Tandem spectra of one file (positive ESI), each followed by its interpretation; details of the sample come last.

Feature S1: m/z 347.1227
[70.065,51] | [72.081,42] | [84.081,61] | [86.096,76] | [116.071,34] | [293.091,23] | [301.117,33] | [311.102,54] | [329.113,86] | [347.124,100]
Neutral losses: H2O to 329.113, 2 H2O to 311.102, CH2O2 to 301.117, 3 H2O to 293.091. Tentative composition C17H19N2O6+. This spectrum alone may not be enough to confirm it. It comes off at 1.8 min.
Possible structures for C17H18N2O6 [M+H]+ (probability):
O=C(O)c1cc2c([nH]c3ccccc32)c(C(O)CC(O)C(O)CO)n1 (in silico) 10%
not listed 90%

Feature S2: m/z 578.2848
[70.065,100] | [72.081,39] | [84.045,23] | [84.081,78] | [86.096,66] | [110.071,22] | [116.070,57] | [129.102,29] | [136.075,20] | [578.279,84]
Low-mass fragments fit 86.096 C5H12N+, 84.081 C5H10N+, 70.065 C4H8N+. No confident formula. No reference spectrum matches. It comes off at 1.8 min.

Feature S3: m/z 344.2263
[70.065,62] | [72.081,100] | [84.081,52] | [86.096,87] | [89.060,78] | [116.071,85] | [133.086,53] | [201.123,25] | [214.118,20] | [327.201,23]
Neutral losses: NH3 to 327.201. Fragments: 327.201 C14H31O8+, 133.086 C6H13O3+, 89.060 C4H9O2+. Tentative composition C14H34NO8+. It comes off at 1.8 min.

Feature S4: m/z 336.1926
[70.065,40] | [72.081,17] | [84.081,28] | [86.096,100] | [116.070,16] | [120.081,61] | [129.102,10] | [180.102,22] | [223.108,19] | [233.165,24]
Tentatively Gly-Leu-Phe, CC(C)CC(NC(=O)CN)C(=O)NC(Cc1ccccc1)C(=O)O or a related isomer (C17H25N3O4, [M+H]+). It comes off at 1.8 min.
Possible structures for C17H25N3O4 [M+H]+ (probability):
Gly-Leu-Phe, CC(C)CC(NC(=O)CN)C(=O)NC(Cc1ccccc1)C(=O)O 11%
Leu-Gly-Phe, CC(C)CC(N)C(=O)NCC(=O)NC(Cc1ccccc1)C(=O)O 5%
not listed 84%

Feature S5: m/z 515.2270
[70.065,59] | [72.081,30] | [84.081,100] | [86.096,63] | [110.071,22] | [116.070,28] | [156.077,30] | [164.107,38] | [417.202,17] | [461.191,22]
Low-mass fragments fit 86.096 C5H12N+, 84.081 C5H10N+, 70.065 C4H8N+. No confident formula. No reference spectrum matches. It comes off at 1.9 min.

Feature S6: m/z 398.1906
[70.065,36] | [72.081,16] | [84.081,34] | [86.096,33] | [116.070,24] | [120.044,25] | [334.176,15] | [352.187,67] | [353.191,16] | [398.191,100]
Neutral losses: CH2O2 to 352.187, CH2O2 + H2O to 334.176. Tentative composition C18H28N3O7+. It comes off at 1.9 min.

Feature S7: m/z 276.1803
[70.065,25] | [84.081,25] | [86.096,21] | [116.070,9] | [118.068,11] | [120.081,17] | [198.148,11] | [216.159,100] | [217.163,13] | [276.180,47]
Neutral losses: C2H4O2 to 216.159. Assigned ions: 216.159 C11H22NO3+, 198.148 C11H20NO2+, 120.081 C8H10N+, 86.096 C5H12N+, 84.081 C5H10N+, 70.065 C4H8N+. Ion C13H26NO5+, likely [M+H]+ of C13H25NO5; structure open. It comes off at 1.9 min.

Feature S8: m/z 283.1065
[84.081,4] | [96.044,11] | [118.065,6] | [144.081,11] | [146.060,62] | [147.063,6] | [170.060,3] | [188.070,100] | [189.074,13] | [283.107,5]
Ion formula C16H15N2O3+; adduct and structure open. A better scan would help confirm this. It comes off at 1.9 min.
Possible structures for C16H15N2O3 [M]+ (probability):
O=C(O)C(Cc1c[nH]c2ccccc12)[n+]1cccc(O)c1 (in silico) 18%
not listed 82%

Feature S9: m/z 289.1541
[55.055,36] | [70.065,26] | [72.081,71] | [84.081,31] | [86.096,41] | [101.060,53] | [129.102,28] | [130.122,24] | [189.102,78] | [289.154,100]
Tentative composition C16H21N2O3+. This spectrum alone may not be enough to confirm it. It comes off at 1.9 min.

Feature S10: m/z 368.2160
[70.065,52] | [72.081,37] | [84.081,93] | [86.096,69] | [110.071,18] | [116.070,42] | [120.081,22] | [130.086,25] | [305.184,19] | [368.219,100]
Tentative composition C18H30N3O5+. This ion alone may not settle the call. It comes off at 1.9 min.

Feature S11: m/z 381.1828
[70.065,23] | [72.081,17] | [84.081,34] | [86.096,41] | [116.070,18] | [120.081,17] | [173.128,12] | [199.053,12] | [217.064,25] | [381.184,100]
Low-mass fragments fit 86.096 C5H12N+, 84.081 C5H10N+, 70.065 C4H8N+. Formula candidates: C19H29N2O4S+ 0.16. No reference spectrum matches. It comes off at 1.9 min.

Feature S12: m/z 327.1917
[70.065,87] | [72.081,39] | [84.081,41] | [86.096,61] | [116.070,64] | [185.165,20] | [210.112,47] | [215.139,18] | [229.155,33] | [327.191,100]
Formula candidates: C16H27N2O5+ 0.82. Top candidate: [M+H]+ of C16H26N2O5. Under C16H27N2O5+: main product ions: 116.070 C5H10NO2+, 86.096 C5H12N+, 70.065 C4H8N+. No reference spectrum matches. It comes off at 1.9 min.

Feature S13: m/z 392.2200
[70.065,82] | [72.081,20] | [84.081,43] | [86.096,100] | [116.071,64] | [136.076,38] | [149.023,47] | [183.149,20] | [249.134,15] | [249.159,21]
Fragment formulas: 149.023 C8H5O3+, 136.076 C8H10NO+, 116.071 C5H10NO2+, 86.096 C5H12N+, 84.081 C5H10N+, 70.065 C4H8N+. Tentatively Ile-Tyr-Pro, CCC(C)C(N)C(=O)NC(Cc1ccc(O)cc1)C(=O)N1CCCC1C(=O)O or a related isomer (C20H29N3O5, [M+H]+). Likely class: Carboxylic acids and derivatives. It comes off at 1.9 min.
Possible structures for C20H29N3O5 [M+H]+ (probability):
Ile-Tyr-Pro, CCC(C)C(N)C(=O)NC(Cc1ccc(O)cc1)C(=O)N1CCCC1C(=O)O 11%
Leu-Tyr-Pro, CC(C)CC(N)C(=O)NC(Cc1ccc(O)cc1)C(=O)N1CCCC1C(=O)O 9%
not listed 80%

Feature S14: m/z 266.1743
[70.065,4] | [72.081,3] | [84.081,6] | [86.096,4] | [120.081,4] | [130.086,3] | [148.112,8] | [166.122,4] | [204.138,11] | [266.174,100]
Tentatively oxprenolol, C=CCOc1ccccc1OCC(O)CNC(C)C (C15H23NO3, [M+H]+). It comes off at 1.9 min.
Possible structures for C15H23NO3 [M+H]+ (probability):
oxprenolol, C=CCOc1ccccc1OCC(O)CNC(C)C 66%
not listed 34%

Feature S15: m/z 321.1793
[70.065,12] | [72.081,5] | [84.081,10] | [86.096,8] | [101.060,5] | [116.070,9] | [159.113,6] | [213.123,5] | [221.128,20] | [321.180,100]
Low-mass fragments fit 116.070 C5H10NO2+, 84.081 C5H10N+, 70.065 C4H8N+. Formula candidates: C17H25N2O4+ 0.25. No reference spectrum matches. It comes off at 1.9 min.

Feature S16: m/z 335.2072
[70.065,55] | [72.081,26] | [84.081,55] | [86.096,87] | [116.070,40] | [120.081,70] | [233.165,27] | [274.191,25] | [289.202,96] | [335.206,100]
Neutral losses: CH2O2 to 289.202. Low-mass fragments fit 120.081 C8H10N+, 86.096 C5H12N+, 70.065 C4H8N+. Formula candidates: C17H27N4O3+ 0.62. Top candidate: [M+H]+ of C17H26N4O3. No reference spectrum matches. It comes off at 1.9 min.

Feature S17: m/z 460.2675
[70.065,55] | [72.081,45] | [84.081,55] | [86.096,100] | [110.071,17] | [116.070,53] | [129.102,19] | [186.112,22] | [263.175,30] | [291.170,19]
Tentative composition C26H38NO6+. This spectrum alone may not be enough to confirm it. It comes off at 1.9 min.

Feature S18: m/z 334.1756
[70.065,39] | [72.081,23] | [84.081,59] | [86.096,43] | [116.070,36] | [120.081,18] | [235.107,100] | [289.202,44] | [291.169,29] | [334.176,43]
Neutral losses: HNCO to 291.169. Ion C17H24N3O4+, likely [M+H]+ of C17H23N3O4; structure open. A better scan would help confirm this. It comes off at 1.9 min.
Possible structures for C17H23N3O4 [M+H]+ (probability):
Ala-Phe-Pro, CC(N)C(=O)NC(Cc1ccccc1)C(=O)N1CCCC1C(=O)O 21%
Phe-Ala-Pro, CC(NC(=O)C(N)Cc1ccccc1)C(=O)N1CCCC1C(=O)O 12%
not listed 67%

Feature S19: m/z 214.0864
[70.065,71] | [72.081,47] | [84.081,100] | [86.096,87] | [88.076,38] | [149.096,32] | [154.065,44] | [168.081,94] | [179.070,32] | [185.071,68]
Neutral losses: CH2O2 to 168.081, C2H4O2 to 154.065. Tentative composition C13H12NO2+. This spectrum alone may not be enough to confirm it. It comes off at 1.9 min.

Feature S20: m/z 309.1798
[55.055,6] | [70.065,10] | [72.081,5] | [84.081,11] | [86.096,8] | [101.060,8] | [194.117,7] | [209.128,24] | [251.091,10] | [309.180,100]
Tentative composition C16H25N2O4+. A better scan would help confirm this. It comes off at 1.9 min.

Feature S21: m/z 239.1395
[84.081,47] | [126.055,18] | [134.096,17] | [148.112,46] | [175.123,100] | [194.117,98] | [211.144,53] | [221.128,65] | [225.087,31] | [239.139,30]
Neutral losses: H2O to 221.128, CO to 211.144, CH3NO to 194.117, CH2O2 + H2O to 175.123. Ion C12H19N2O3+, likely [M+H]+ of C12H18N2O3; structure open. It comes off at 1.9 min.

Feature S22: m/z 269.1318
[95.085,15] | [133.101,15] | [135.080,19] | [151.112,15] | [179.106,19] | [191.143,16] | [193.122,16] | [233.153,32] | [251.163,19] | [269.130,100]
Low-mass fragments fit 133.101 C10H13+, 95.085 C7H11+. No confident formula. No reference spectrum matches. It comes off at 1.9 min.

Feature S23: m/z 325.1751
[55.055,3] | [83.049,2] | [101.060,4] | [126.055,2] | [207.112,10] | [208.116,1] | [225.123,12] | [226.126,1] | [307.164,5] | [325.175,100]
Neutral losses: H2O to 307.164. Ion formula C16H25N2O5+; adduct and structure open. A better scan would help confirm this. It comes off at 1.9 min.

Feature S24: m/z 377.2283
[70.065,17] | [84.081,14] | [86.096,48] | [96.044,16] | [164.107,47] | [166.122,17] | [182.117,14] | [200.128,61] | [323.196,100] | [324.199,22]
Neutral losses: 3 H2O to 323.196. Ion C17H33N2O7+, likely [M+H]+ of C17H32N2O7; structure open. Likely class: Carboxylic acids and derivatives. It comes off at 1.9 min.

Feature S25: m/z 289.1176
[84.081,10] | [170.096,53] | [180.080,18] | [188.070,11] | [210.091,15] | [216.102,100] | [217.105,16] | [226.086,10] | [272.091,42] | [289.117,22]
Neutral losses: NH3 to 272.091. Tentatively O=C(O)CCC1NC(C(=O)O)Cc2c1[nH]c1ccccc21 (C15H16N2O4, [M+H]+). Likely class: Harmala alkaloids. It comes off at 1.9 min.
Possible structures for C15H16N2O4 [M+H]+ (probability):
O=C(O)CCC1NC(C(=O)O)Cc2c1[nH]c1ccccc21 56%
O=C(O)CCC1(C(=O)O)NCCc2c1[nH]c1ccccc21 4%
not listed 40%

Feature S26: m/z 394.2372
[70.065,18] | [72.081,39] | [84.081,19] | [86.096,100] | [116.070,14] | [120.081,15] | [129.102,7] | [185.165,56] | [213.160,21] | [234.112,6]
Low-mass fragments fit 86.096 C5H12N+, 84.081 C5H10N+, 72.081 C4H10N+. No confident formula. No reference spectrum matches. It comes off at 1.9 min.

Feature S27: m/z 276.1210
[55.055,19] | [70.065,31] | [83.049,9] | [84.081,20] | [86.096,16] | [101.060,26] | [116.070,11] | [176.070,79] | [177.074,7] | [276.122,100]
Tentative composition C15H18NO4+. It comes off at 1.9 min.

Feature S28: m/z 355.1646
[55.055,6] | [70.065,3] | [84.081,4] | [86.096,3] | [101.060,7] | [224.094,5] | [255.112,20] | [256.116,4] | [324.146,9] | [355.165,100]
Formula candidates: C20H23N2O4+ 0.71. Top candidate: [M+H]+ of C20H22N2O4. Under C20H23N2O4+: main product ions: 255.112 C15H15N2O2+, 101.060 C5H9O2+, 86.096 C5H12N+, 84.081 C5H10N+, 70.065 C4H8N+, 55.055 C4H7+. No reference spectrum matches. It comes off at 1.9 min.

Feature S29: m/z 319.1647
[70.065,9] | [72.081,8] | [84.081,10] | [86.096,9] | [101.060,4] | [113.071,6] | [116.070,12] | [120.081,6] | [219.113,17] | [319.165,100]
Tentative composition C17H23N2O4+. This ion alone may not settle the call. It comes off at 2.0 min.

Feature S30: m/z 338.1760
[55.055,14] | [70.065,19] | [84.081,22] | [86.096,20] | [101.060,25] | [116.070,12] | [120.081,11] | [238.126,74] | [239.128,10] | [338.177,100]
Low-mass fragments fit 86.096 C5H12N+, 84.081 C5H10N+, 70.065 C4H8N+. No confident formula. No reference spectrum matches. It comes off at 2.0 min.

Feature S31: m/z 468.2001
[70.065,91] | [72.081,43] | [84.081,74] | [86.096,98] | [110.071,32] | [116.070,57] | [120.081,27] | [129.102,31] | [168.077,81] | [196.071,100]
Low-mass fragments fit 86.096 C5H12N+, 84.081 C5H10N+, 70.065 C4H8N+. No confident formula. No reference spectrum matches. It comes off at 2.0 min.

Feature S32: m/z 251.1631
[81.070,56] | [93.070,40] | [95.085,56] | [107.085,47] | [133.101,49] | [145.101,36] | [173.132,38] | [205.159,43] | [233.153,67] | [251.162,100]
Neutral losses: H2O to 233.153, CH2O2 to 205.159. Low-mass fragments fit 133.101 C10H13+, 95.085 C7H11+, 81.070 C6H9+. No confident formula. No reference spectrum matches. It comes off at 2.0 min.

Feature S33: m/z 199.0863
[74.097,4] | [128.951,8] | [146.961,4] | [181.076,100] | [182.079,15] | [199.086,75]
Neutral losses: H2O to 181.076. Ion C12H11N2O+, likely [M+H]+ of C12H10N2O; structure open. It comes off at 2.0 min.
Possible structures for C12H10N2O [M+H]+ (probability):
OCc1nccc2c1[nH]c1ccccc12 7%
9H-pyrido[3,4-b]indol-3-ylmethanol, OCc1cc2c(cn1)[nH]c1ccccc12 4%
not listed 89%

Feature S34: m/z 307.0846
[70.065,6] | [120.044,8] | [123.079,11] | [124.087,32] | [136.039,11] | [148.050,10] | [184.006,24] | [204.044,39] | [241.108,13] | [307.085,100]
[M+H]+ of C13H14N4O3S, probably Cc1cc(C)nc(NS(=O)(=O)c2ccc(NC=O)cc2)n1. Likely class: Benzene and substituted derivatives. It comes off at 2.0 min.
Possible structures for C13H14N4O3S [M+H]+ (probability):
Cc1cc(C)nc(NS(=O)(=O)c2ccc(NC=O)cc2)n1 72%
not listed 28%

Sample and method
Species: Mus musculus
Instrument: Q Exactive
Study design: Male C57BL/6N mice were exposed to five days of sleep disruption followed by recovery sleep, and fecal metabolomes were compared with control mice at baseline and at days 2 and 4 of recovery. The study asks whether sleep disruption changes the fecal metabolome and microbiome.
Method: C18 UHPLC, Q Exactive, positive mode
Strain: C57BL/6N
Material: feces
Title: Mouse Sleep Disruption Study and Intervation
Tags: Sleep Disruption
